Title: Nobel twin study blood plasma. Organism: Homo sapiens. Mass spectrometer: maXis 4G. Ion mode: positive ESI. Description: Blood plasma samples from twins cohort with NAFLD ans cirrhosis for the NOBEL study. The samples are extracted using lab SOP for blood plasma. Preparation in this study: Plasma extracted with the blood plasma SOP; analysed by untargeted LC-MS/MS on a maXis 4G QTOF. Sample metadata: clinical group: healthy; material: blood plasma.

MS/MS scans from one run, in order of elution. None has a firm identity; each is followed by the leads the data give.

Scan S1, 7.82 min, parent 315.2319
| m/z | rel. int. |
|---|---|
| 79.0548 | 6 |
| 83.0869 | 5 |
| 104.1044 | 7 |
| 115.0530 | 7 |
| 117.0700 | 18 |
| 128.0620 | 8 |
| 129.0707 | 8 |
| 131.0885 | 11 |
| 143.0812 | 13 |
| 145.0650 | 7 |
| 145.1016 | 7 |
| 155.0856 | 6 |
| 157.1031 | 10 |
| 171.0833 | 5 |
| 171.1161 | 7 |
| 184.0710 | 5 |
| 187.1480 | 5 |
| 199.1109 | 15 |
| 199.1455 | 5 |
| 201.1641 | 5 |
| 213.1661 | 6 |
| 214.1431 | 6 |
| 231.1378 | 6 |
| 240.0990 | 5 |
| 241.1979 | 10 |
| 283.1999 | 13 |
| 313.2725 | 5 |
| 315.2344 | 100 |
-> By mass alone: 155.0856 C12H11+, 145.1016 C11H13+, 117.0700 C9H9+. Formula: undetermined. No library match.

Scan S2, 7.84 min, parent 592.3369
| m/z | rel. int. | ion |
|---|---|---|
| 86.0949 | 9 |  |
| 104.1075 | 50 | C5H14NO+ |
| 105.1172 | 5 |  |
| 118.0786 | 3 |  |
| 124.9990 | 3 |  |
| 146.9821 | 34 | C2H5NaO4P+ |
| 147.9760 | 3 |  |
| 184.0699 | 5 |  |
| 185.1330 | 4 | C14H17+ |
| 221.0123 | 4 |  |
| 224.9589 | 3 |  |
| 235.0088 | 4 |  |
| 247.1721 | 3 |  |
| 268.1457 | 4 |  |
| 273.0044 | 4 |  |
| 347.4032 | 4 |  |
| 387.2884 | 4 | C25H39O3+ |
| 389.2415 | 4 |  |
| 489.2237 | 4 |  |
| 496.3448 | 4 |  |
| 515.8144 | 4 |  |
| 533.2616 | 61 |  |
| 534.2711 | 18 | C27H44NaO7P+• |
| 543.7888 | 3 |  |
| 566.2712 | 3 |  |
| 589.3432 | 3 |  |
| 590.2534 | 4 |  |
| 592.3367 | 100 | C30H52NNaO7P+ (precursor) |
-> Ion formula C30H52NNaO7P+; adduct and structure open.

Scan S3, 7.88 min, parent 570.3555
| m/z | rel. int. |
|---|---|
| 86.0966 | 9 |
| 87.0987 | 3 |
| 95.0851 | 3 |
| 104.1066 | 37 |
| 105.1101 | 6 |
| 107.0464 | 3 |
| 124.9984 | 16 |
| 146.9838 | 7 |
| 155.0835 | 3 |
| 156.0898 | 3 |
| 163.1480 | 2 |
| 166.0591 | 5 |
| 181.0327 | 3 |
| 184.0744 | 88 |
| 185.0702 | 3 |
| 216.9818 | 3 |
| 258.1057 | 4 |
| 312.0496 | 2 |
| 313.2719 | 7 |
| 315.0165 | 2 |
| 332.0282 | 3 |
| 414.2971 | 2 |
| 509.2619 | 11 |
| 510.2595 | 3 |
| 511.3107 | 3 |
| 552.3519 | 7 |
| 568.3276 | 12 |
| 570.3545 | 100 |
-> Ion formula C30H53NO7P+; adduct and structure open. A better scan would help confirm this.

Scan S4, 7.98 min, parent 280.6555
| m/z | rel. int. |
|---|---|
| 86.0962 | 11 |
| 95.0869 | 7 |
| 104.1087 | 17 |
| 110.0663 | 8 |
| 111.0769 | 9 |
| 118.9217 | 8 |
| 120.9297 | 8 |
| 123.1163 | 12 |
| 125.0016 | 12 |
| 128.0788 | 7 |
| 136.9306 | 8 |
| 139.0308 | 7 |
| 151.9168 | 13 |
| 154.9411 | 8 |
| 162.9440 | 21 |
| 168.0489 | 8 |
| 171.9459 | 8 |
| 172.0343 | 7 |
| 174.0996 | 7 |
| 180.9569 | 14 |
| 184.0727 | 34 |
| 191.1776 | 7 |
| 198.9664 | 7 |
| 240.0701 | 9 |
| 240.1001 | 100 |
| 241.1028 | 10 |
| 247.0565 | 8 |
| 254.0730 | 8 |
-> Likely inorganic or metal-containing ion. A better scan would help confirm this.

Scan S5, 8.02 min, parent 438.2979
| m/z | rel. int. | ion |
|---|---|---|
| 83.0871 | 3 |  |
| 104.1102 | 4 |  |
| 133.1017 | 7 | C10H13+ |
| 142.0273 | 6 | C2H9NO4P+ |
| 143.0270 | 3 |  |
| 154.9417 | 4 |  |
| 155.0120 | 16 |  |
| 157.0851 | 3 | C8H13O3+ |
| 159.0784 | 5 |  |
| 194.9937 | 4 |  |
| 198.0542 | 4 |  |
| 199.1456 | 3 |  |
| 244.0725 | 4 |  |
| 266.2842 | 78 | C18H36N+ |
| 267.2840 | 14 |  |
| 273.2271 | 3 |  |
| 284.2968 | 15 |  |
| 285.2957 | 8 |  |
| 338.2805 | 4 |  |
| 338.6559 | 5 |  |
| 357.2969 | 4 |  |
| 364.2551 | 6 |  |
| 397.2714 | 11 | C19H42O6P+ (loss of C2H3N) |
| 420.2921 | 19 |  |
| 420.7003 | 4 |  |
| 421.2905 | 3 |  |
| 422.3097 | 6 |  |
| 438.3004 | 100 | C21H45NO6P+ (precursor) |
-> Tentatively the lipid LPE O-16:1 (C21H44NO6P, [M+H]+).

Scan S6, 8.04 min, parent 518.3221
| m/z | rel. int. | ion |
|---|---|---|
| 86.0955 | 4 | C5H12N+ |
| 104.1067 | 15 | C5H14NO+ |
| 124.9995 | 9 |  |
| 166.0657 | 1 |  |
| 184.0733 | 100 |  |
| 185.0749 | 3 |  |
| 339.2870 | 1 |  |
| 459.2520 | 3 |  |
| 504.3480 | 3 |  |
| 518.3253 | 9 | C24H50NNaO7P+ (precursor) |
-> Ion formula C24H50NNaO7P+; adduct and structure open. Class: Glycerophospholipids. A better scan would help confirm this.

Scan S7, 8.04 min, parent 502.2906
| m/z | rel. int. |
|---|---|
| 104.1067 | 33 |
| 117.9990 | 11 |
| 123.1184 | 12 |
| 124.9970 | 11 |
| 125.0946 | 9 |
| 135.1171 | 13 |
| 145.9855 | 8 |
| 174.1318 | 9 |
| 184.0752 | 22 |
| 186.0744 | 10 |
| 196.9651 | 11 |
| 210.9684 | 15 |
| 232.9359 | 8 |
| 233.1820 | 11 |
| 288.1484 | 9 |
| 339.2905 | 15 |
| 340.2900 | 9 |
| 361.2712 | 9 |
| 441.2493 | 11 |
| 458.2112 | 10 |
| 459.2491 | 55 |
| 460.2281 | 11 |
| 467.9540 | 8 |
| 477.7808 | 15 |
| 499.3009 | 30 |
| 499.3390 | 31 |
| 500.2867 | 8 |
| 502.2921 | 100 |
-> Tentative composition C23H46NNaO7P+.

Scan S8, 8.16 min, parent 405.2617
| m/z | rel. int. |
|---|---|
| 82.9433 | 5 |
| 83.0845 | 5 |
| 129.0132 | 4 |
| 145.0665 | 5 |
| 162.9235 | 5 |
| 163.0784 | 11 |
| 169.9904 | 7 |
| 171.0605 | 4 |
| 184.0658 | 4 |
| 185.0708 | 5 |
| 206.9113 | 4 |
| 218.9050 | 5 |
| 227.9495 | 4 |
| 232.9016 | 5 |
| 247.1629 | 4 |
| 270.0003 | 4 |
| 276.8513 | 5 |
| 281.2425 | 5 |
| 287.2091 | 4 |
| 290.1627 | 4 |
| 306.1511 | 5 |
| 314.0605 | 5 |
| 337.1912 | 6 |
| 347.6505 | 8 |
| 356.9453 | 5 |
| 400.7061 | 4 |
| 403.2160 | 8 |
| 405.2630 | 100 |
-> Tentative composition C22H38NaO5+. This ion alone may not settle the call.

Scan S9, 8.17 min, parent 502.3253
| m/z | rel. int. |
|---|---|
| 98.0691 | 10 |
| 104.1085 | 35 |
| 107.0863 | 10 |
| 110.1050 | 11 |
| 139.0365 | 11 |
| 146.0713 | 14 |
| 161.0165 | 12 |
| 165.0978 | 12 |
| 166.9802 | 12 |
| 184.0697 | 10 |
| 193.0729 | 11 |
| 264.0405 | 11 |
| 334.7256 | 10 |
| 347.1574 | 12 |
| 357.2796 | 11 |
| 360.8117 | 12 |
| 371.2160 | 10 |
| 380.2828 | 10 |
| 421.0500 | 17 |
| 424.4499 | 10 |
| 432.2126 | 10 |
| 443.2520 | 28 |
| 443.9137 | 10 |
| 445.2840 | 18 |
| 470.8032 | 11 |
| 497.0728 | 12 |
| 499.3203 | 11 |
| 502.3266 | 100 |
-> Tentative composition C24H50NNaO6P+. A better scan would help confirm this.

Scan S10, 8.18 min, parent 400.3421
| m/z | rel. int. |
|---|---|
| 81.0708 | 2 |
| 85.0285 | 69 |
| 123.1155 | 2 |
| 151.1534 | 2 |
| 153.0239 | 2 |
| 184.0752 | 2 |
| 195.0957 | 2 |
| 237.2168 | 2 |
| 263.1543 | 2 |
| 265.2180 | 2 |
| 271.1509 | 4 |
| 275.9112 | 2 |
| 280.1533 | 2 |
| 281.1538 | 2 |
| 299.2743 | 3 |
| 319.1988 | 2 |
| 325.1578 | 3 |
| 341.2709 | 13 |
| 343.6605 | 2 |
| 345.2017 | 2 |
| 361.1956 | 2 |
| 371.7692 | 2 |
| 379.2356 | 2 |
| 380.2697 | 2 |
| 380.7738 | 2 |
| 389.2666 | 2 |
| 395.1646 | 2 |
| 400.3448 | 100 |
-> By mass alone: 85.0285 C4H5O2+. Candidate ion formulas, none certain: C23H46NO4+, score 0.29. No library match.

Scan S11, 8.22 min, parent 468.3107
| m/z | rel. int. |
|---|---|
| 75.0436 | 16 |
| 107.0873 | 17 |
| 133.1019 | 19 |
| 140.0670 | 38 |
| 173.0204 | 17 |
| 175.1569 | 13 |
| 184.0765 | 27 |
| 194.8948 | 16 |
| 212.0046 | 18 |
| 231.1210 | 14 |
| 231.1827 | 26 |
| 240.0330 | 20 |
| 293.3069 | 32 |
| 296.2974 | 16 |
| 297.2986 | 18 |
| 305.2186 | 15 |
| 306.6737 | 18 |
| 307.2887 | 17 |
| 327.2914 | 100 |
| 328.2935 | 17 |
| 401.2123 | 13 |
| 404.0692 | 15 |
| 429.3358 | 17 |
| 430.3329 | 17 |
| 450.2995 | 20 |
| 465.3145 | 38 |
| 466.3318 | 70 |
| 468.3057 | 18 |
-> Tentative composition C29H42NO4+. Some main peaks are unassigned, so the spectrum may be mixed.

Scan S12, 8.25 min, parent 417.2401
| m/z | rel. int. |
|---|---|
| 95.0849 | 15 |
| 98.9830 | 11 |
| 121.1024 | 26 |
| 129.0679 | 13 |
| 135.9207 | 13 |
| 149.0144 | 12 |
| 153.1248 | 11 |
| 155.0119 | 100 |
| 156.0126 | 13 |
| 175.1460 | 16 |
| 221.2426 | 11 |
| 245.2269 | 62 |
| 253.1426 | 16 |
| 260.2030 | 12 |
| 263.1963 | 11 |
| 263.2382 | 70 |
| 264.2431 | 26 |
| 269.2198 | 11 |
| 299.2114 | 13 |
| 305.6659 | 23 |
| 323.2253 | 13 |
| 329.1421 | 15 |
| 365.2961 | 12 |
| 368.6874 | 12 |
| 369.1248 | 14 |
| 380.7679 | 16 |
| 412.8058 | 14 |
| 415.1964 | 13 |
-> Tentative composition C21H38O6P+.

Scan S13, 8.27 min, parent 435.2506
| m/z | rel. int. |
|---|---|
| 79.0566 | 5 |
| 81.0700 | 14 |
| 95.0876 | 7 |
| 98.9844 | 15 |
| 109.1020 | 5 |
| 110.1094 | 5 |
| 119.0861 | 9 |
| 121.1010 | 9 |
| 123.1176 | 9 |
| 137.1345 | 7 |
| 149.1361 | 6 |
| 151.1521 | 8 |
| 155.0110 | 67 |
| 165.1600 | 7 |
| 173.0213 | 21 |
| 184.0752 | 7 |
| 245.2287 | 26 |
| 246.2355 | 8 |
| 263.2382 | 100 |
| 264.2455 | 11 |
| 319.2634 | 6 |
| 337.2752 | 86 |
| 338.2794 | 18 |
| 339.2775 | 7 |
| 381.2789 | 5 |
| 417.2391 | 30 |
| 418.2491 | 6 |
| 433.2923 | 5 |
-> Ion formula C21H40O7P+; adduct and structure open.

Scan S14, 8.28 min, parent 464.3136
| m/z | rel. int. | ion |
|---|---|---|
| 82.0736 | 2 |  |
| 86.0959 | 2 | C5H12N+ |
| 95.0859 | 4 | C7H11+ |
| 123.0425 | 2 |  |
| 135.1160 | 2 | C10H15+ |
| 145.1090 | 4 |  |
| 155.0126 | 5 |  |
| 181.1206 | 2 |  |
| 184.0761 | 11 |  |
| 189.0957 | 2 |  |
| 219.0064 | 2 |  |
| 225.1686 | 2 |  |
| 292.3008 | 44 | C20H38N+ |
| 293.3087 | 5 |  |
| 294.3069 | 3 |  |
| 310.3087 | 18 |  |
| 311.3070 | 5 |  |
| 318.1192 | 2 |  |
| 345.1853 | 2 |  |
| 347.2178 | 2 |  |
| 365.3240 | 3 |  |
| 390.2788 | 2 |  |
| 446.3083 | 7 |  |
| 447.3055 | 4 |  |
| 451.2022 | 2 |  |
| 453.7456 | 2 |  |
| 457.8067 | 2 |  |
| 464.3148 | 100 | C23H47NO6P+ (precursor) |
-> Tentatively the lipid LPE O-18:2 (C23H46NO6P, [M+H]+).

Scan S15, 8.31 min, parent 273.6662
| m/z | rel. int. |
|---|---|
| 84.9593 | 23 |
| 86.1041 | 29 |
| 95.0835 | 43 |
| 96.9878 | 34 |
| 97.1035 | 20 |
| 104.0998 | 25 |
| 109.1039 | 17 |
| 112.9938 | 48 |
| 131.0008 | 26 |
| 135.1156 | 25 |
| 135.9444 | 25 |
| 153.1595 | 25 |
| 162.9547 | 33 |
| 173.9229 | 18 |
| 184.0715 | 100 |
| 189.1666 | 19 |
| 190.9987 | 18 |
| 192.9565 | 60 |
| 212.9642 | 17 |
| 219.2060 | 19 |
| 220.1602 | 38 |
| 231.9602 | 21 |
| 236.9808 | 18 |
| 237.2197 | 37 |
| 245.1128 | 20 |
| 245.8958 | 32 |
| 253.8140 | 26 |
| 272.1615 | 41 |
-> Likely inorganic or metal-containing ion. A better scan would help confirm this.

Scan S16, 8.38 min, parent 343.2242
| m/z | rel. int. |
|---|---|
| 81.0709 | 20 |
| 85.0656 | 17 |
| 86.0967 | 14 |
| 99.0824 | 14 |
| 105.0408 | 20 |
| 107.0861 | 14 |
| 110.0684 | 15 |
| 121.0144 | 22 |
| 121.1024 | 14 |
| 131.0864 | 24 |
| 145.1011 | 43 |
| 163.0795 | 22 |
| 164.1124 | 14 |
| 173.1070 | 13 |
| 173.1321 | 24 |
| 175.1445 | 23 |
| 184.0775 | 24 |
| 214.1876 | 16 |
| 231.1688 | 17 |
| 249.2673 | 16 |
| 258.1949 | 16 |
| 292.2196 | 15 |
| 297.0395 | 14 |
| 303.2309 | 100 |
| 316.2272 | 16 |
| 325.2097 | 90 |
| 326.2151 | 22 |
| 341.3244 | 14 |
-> By mass alone: 173.1321 C13H17+, 145.1011 C11H13+, 86.0967 C5H12N+. Formula: undetermined. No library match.

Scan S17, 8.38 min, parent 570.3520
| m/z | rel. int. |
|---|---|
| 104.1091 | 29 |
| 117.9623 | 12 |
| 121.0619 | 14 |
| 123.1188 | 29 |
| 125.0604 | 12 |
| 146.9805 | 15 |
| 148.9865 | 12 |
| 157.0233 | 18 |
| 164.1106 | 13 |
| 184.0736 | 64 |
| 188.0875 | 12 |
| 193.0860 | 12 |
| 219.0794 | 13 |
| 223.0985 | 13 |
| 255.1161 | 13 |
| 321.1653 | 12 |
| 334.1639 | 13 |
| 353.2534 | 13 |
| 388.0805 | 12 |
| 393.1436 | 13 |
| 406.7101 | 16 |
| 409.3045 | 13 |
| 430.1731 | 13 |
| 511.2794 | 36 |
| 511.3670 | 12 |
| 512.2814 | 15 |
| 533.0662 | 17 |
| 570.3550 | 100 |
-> Tentative composition C28H54NNaO7P+. A better scan would help confirm this.

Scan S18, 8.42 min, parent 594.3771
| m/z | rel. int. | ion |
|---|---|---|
| 86.0961 | 6 | C5H12N+ |
| 104.1117 | 3 |  |
| 124.9992 | 9 | C2H6O4P+ |
| 134.1651 | 4 |  |
| 184.0737 | 100 |  |
| 185.0776 | 7 |  |
| 235.1060 | 3 |  |
| 243.0193 | 3 |  |
| 268.0301 | 3 |  |
| 286.0129 | 3 |  |
| 298.0984 | 3 |  |
| 301.1524 | 3 |  |
| 313.1988 | 3 |  |
| 341.1783 | 3 |  |
| 371.2611 | 7 |  |
| 375.1906 | 3 |  |
| 382.2672 | 3 |  |
| 388.3110 | 3 |  |
| 403.3096 | 3 |  |
| 426.2440 | 3 |  |
| 457.1664 | 3 |  |
| 457.2214 | 2 |  |
| 461.3214 | 3 |  |
| 548.3156 | 3 |  |
| 549.8402 | 3 |  |
| 591.3893 | 5 |  |
| 592.3409 | 3 |  |
| 594.3778 | 46 | C29H57NO9P+ (precursor) |
-> Probably PC 21:1;O, C29H56NO9P, as [M+H]+.

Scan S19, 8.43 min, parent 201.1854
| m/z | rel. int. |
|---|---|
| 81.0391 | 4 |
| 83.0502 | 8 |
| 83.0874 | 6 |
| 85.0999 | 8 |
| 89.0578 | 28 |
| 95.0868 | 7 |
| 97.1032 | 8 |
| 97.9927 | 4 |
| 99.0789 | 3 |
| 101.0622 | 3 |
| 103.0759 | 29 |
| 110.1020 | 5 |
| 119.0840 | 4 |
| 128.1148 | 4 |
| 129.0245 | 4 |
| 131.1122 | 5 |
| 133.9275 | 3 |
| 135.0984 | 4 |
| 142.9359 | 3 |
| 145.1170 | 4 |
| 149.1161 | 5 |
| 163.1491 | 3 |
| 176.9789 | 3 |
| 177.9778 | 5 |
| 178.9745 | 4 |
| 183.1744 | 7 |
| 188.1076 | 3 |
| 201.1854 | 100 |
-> Ion formula C12H25O2+; adduct and structure open.
